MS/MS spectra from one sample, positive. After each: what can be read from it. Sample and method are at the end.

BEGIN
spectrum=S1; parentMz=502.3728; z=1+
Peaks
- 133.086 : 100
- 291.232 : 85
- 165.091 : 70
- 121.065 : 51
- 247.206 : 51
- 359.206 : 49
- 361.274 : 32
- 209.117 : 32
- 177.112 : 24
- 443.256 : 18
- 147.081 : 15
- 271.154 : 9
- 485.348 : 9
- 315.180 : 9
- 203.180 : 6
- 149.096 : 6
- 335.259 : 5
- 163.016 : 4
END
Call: [M+NH4]+ of C27H48O7; a weak lead is CCCCCCCCCc1ccc(OCCOCCOCCOCCOCCOCCO)cc1 or something close to it. Retention 6.6 min.
Ranked candidates for C27H48O7 [M+NH4]+: 0.37 CCCCCCCCCc1ccc(OCCOCCOCCOCCOCCOCCO)cc1; 0.29 CCCCCCC(C)(C)c1ccc(OCCOCCOCCOCCOCCOCCO)cc1; 0.04 CCC(C)CCC(CC)c1ccc(OCCOCCOCCOCCOCCOCCO)cc1; 0.30 not listed

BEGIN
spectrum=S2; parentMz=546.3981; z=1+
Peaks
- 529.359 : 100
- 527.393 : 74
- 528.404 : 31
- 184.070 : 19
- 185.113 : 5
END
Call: Composition C29H56NO8+; not identified further. This scan alone may not settle the call. Much of the strong signal is not assigned to this ion. Retention 6.7 min.

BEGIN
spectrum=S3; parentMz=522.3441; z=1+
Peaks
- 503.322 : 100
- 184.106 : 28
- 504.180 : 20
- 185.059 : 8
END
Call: Best ion formula, uncertain: C26H51NO7P+. The selected precursor is its M+2 isotope peak. Retention 6.7 min.

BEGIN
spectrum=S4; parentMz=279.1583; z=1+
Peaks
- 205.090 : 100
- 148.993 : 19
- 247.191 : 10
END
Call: Best ion formula, uncertain: C16H23O4+. Much of the strong signal is not assigned to this ion. Retention 6.7 min.

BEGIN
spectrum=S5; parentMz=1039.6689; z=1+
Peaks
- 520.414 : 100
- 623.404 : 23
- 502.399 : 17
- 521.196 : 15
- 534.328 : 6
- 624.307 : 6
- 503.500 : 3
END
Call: Best ion formula, uncertain: C52H101N2O14P2+. This scan alone may not settle the call. Much of the strong signal is not assigned to this ion. Retention 6.7 min.

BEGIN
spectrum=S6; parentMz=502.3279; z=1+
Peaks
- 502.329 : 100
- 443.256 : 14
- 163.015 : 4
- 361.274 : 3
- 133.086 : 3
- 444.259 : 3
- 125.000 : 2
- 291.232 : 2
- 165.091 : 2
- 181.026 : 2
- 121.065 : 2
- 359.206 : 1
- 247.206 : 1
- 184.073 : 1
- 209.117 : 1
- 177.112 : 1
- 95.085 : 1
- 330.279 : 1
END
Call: Best ion formula, uncertain: C26H49NO6P+. Retention 6.8 min.

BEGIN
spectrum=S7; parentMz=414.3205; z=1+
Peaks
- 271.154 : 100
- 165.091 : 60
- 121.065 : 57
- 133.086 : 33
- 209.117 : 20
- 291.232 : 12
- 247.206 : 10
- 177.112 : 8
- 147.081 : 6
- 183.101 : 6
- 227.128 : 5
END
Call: Likely formula C23H40O5 ([M+NH4]+, ion C23H44NO5+). Retention 6.9 min.
Ranked candidates for C23H40O5 [M+NH4]+: 0.30 CCCCCCC(C)(C)c1ccc(OCCOCCOCCOCCO)cc1; 0.70 not listed

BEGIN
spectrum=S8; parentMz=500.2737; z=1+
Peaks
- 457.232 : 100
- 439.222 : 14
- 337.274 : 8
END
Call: A weak lead: LPE 18:2, C23H44NO7P, [M+Na]+. Retention 7.0 min.

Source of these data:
Organism: Homo sapiens
Study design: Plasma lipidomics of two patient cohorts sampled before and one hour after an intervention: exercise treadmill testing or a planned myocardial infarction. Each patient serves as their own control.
Sample: extract: modified Folch chloroform/methanol; method: LC-MS positive mode, Orbitrap Velos, CSH column; material: plasma
Data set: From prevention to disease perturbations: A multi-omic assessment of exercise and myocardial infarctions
